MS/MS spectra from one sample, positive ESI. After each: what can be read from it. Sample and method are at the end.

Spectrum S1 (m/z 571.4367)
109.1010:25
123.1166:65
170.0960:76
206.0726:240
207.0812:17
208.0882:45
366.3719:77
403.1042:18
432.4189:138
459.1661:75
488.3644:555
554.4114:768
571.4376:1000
Tentative formulas, best first: C35H60N2O2P+ (90% of fragment height). Assuming C35H60N2O2P+: peaks explained: 554.4114 C35H57NO2P+, 488.3644 C30H51NO2P+. Precursor loses NH3 to 554.4114. RT 40.8 min.

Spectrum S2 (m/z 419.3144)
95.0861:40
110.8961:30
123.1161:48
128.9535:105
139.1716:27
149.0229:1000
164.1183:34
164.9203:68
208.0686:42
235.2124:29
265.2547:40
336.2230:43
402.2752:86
Likely formula C26H42O4 ([M+H]+, ion C26H43O4+). Likely class: Benzene and substituted derivatives. This scan alone may not settle the call. (p = 0.75). RT 41.1 min.
Fragment ions: 149.0229 C8H5O3+; 123.1161 C9H15+; 95.0861 C7H11+
Chance of each structure for C26H42O4 [M+H]+: 22% Diisononyl phthalate, CC(C)CCCCCCOC(=O)c1ccccc1C(=O)OCCCCCCC(C)C; 6% Octyl decyl phthalate, CCCCCCCCCCOC(=O)c1ccccc1C(=O)OCCCCCCCC; 4% 2-(16-methylheptadecoxycarbonyl)benzoic acid, CC(C)CCCCCCCCCCCCCCCOC(=O)c1ccccc1C(=O)O; 4% Dinonyl phthalate, CCCCCCCCCOC(=O)c1ccccc1C(=O)OCCCCCCCCC; 4% 2-octadecoxycarbonylbenzoic acid, CCCCCCCCCCCCCCCCCCOC(=O)c1ccccc1C(=O)O; 60% none of these

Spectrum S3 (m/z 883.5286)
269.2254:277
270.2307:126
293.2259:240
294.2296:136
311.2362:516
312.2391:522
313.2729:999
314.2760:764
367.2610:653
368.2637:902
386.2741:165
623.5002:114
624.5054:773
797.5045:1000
The ion is C47H80O13P+. Likely class: Glycerophospholipids. (p = 0.92). RT 42.3 min.
Fragment ions: 313.2729 C19H37O3+; 311.2362 C22H31O+; 293.2259 C22H29+; 269.2254 C20H29+

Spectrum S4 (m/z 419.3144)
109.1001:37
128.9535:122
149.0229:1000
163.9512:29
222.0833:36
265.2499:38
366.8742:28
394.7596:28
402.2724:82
Likely formula C26H42O4 ([M+H]+, ion C26H43O4+). Likely class: Benzene and substituted derivatives. This scan alone may not settle the call. (p = 0.71). RT 40.0 min.
Fragment ions: 149.0229 C8H5O3+
Chance of each structure for C26H42O4 [M+H]+: 6% Diisononyl phthalate, CC(C)CCCCCCOC(=O)c1ccccc1C(=O)OCCCCCCC(C)C; 4% Octyl decyl phthalate, CCCCCCCCCCOC(=O)c1ccccc1C(=O)OCCCCCCCC; 3% 1-O-dodecyl 2-O-(4-methylpentyl) benzene-1,2-dicarboxylate, CCCCCCCCCCCCOC(=O)c1ccccc1C(=O)OCCCC(C)C; 3% Dinonyl phthalate, CCCCCCCCCOC(=O)c1ccccc1C(=O)OCCCCCCCCC; 84% none of these

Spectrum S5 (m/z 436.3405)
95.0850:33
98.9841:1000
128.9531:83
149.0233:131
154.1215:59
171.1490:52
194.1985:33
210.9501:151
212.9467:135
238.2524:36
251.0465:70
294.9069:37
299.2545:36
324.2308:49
Best ion formula, uncertain: C26H46NO4+. This scan alone may not settle the call. Some main peaks are unassigned, so the spectrum may be mixed. RT 39.0 min.

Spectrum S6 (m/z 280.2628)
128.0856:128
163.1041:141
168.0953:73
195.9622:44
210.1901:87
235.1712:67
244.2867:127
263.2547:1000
Best ion formula, uncertain: C18H34NO+. Some main peaks are unassigned, so the spectrum may be mixed. RT 40.6 min.

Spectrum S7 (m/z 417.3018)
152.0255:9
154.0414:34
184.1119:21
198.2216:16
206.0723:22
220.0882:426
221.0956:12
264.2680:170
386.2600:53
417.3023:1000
Tentative formulas, best first: C26H42ClN2+ (96% of fragment height). Precursor loses CH5N to 386.2600. RT 41.6 min.

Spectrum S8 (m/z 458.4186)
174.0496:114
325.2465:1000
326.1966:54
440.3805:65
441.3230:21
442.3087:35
The ion is C27H56NO4+. This scan alone may not settle the call. Some main peaks are unassigned, so the spectrum may be mixed. RT 39.1 min.

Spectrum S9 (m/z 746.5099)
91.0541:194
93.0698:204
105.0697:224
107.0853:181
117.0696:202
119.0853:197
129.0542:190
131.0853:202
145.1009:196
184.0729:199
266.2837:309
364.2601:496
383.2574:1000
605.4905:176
Best ion formula, uncertain: C43H73NO7P+. (p = 0.68). RT 38.6 min.
Fragment ions: 383.2574 C25H35O3+; 364.2601 C18H39NO4P+; 266.2837 C18H36N+; 184.0729 C5H15NO4P+; 145.1009 C11H13+; 131.0853 C10H11+; 129.0542 C6H9O3+; 119.0853 C9H11+; 117.0696 C9H9+; 107.0853 C8H11+; 105.0697 C8H9+; 93.0698 C7H9+; 91.0541 C7H7+

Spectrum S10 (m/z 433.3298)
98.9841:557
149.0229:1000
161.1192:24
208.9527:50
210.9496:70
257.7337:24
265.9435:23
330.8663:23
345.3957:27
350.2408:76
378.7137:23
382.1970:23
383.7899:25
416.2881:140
Best ion formula, uncertain: C27H45O4+. (p = 0.58). RT 40.5 min.
Fragment ions: 149.0229 C8H5O3+
Chance of each structure for C27H44O4 [M+H]+: 16% 2-O-decyl 1-O-nonyl benzene-1,2-dicarboxylate, CCCCCCCCCCOC(=O)c1ccccc1C(=O)OCCCCCCCCC; 84% none of these

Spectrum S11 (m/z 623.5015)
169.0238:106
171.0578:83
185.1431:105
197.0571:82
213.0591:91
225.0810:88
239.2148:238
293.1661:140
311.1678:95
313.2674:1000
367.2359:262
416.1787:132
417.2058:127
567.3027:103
The ion is C41H67O4+. This scan alone may not settle the call. Some main peaks are unassigned, so the spectrum may be mixed. RT 42.2 min.

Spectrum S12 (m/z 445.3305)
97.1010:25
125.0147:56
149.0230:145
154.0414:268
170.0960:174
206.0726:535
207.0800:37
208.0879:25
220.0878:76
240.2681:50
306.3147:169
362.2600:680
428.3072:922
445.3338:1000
Tentative formulas, best first: C28H46ClN2+ (86% of fragment height). Small ions: 170.0960 C12H12N+. RT 41.2 min.

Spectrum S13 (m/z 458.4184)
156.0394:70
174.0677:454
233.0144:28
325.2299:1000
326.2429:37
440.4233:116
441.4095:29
The ion is C27H56NO4+. This scan alone may not settle the call. RT 41.3 min.

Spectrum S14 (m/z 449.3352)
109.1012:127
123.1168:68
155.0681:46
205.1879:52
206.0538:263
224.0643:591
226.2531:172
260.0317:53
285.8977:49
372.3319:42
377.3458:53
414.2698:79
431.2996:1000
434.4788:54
Best ion formula, uncertain: C26H45N2O4+. This scan alone may not settle the call. RT 38.4 min.

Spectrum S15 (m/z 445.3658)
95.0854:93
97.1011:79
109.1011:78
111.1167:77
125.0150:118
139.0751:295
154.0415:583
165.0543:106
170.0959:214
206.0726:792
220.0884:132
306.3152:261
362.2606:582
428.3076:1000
Best ion formula, uncertain: C29H49O3+. RT 40.2 min.

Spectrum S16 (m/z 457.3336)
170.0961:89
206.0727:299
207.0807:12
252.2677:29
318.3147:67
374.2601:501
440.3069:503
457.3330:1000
Precursor loses NH3 to 440.3069. Small ions: 170.0961 C12H12N+. RT 40.3 min.

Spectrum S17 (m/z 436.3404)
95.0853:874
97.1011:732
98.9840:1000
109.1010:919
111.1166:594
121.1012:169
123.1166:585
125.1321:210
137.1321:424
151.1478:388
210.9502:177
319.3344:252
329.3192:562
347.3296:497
Best ion formula, uncertain: C26H46NO4+. The call may need more than this one scan. (p = 0.62). RT 40.2 min.
Fragment ions: 347.3296 C24H43O+ (loss of C2H3NO3); 329.3192 C24H41+; 319.3344 C23H43+; 151.1478 C11H19+; 137.1321 C10H17+; 125.1321 C9H17+; 123.1166 C9H15+; 121.1012 C9H13+; 111.1166 C8H15+; 109.1010 C8H13+; 97.1011 C7H13+; 95.0853 C7H11+

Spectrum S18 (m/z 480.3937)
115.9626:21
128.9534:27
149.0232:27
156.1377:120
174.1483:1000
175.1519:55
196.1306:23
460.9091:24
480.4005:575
Tentative formulas, best first: C29H55NO2P+ (49% of fragment height). RT 40.7 min.

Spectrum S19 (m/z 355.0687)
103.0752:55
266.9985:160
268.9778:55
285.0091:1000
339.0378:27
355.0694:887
Reads as siloxane background ion. (p = 0.95). RT 39.5 min.

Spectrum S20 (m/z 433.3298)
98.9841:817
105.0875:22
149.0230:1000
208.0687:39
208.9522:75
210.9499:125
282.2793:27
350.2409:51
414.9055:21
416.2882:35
Best ion formula, uncertain: C27H45O4+. (p = 0.58). RT 41.6 min.
Fragment ions: 149.0230 C8H5O3+
Chance of each structure for C27H44O4 [M+H]+: 16% 2-O-decyl 1-O-nonyl benzene-1,2-dicarboxylate, CCCCCCCCCCOC(=O)c1ccccc1C(=O)OCCCCCCCCC; 84% none of these

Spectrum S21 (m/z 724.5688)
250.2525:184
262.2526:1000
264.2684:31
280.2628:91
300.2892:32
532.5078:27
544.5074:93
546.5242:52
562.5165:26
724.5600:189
Tentatively the lipid HexCer 36:3;O2 (C42H77NO8, [M+H]+). (p = 0.64). RT 41.2 min.
Fragment ions: 546.5242 C36H68NO2+; 544.5074 C36H66NO2+; 280.2628 C18H34NO+; 262.2526 C18H32N+; 250.2525 C17H32N+

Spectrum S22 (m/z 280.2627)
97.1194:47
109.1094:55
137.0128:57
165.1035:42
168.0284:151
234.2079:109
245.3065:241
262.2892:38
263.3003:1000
The ion is C18H34NO+. This scan alone may not settle the call. Some main peaks are unassigned, so the spectrum may be mixed. RT 39.5 min.

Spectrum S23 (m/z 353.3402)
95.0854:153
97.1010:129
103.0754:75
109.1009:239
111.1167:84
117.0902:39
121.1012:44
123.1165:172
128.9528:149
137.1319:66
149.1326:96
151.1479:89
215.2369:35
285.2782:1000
Likely formula C23H44O2 ([M+H]+, ion C23H45O2+). (p = 0.89). RT 42.1 min.
Fragment ions: 285.2782 C18H37O2+ (loss of C5H8); 151.1479 C11H19+; 149.1326 C11H17+; 137.1319 C10H17+; 123.1165 C9H15+; 121.1012 C9H13+; 111.1167 C8H15+; 109.1009 C8H13+; 103.0754 C5H11O2+; 97.1010 C7H13+; 95.0854 C7H11+

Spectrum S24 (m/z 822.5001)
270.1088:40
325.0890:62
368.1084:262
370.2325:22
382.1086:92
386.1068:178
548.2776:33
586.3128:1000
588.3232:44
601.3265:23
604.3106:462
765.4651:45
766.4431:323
Likely formula C48H69N3O7 ([M+Na]+, ion C48H69N3NaO7+). This scan alone may not settle the call. (p = 0.83). RT 40.4 min.
Fragment ions: 382.1086 C24H16NO4+; 368.1084 C18H19NNaO6+
Chance of each structure for C48H69N3O7 [M+Na]+: 5% CC(C)(C)c1cc(Cn2c(=O)n(Cc3cc(C(C)(C)C)c(O)c(C(C)(C)C)c3)c(=O)n(Cc3cc(C(C)(C)C)c(O)c(C(C)(C)CO)c3)c2=O)cc(C(C)(C)C)c1O (in silico); 3% CC(C)(C)c1cc(Cn2c(=O)n(Cc3cc(C(C)(C)C)c(O)c(C(C)(C)C)c3)c(=O)n(C(O)c3cc(C(C)(C)C)c(O)c(C(C)(C)C)c3)c2=O)cc(C(C)(C)C)c1O (in silico); 3% CC(C)(C)c1cc(Cn2c(=O)n(Cc3cc(C(C)(C)C)c(O)c(C(C)(C)C)c3)c(=O)n(Cc3cc(C(C)(C)C)c(O)c(C(C)(C)C)c3O)c2=O)cc(C(C)(C)C)c1O (in silico); 89% none of these

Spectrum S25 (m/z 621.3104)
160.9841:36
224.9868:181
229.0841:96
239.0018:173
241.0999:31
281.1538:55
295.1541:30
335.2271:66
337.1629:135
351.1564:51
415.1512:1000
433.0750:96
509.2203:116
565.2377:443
Best ion formula, uncertain: C33H51O7P2+. This scan alone may not settle the call. RT 41.8 min.

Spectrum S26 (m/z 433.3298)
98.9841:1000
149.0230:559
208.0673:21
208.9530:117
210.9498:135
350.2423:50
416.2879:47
Best ion formula, uncertain: C27H45O4+. Some main peaks are unassigned, so the spectrum may be mixed. RT 39.4 min.

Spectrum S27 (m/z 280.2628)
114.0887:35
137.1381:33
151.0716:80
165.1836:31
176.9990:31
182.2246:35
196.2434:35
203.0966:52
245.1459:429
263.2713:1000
The ion is C18H34NO+. This scan alone may not settle the call. Some main peaks are unassigned, so the spectrum may be mixed. RT 41.6 min.

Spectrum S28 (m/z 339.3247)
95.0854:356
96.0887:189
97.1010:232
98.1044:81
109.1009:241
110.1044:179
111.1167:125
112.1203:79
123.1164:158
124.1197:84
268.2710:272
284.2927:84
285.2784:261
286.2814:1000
The ion is C22H43O2+. This scan alone may not settle the call. RT 39.3 min.

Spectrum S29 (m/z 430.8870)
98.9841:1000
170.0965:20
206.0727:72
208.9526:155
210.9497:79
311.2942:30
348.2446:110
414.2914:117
Reads as inorganic or metal-containing ion. This scan alone may not settle the call. (p = 0.78). RT 41.9 min.

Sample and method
Source: Mus musculus
Instrument: LTQ Orbitrap Velos
Preparation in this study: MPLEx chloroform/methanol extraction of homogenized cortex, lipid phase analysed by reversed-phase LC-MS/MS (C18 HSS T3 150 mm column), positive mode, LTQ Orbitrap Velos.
Material: brain cortex
Time: 4 days
Strain: C57BL/6J
Treatment: wild-type West Nile virus
Extract: MPLEx chloroform/methanol, lipid phase
Method: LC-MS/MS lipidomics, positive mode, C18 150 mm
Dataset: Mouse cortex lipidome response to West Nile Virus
Tags: omics, lipidomics, WNV
MassIVE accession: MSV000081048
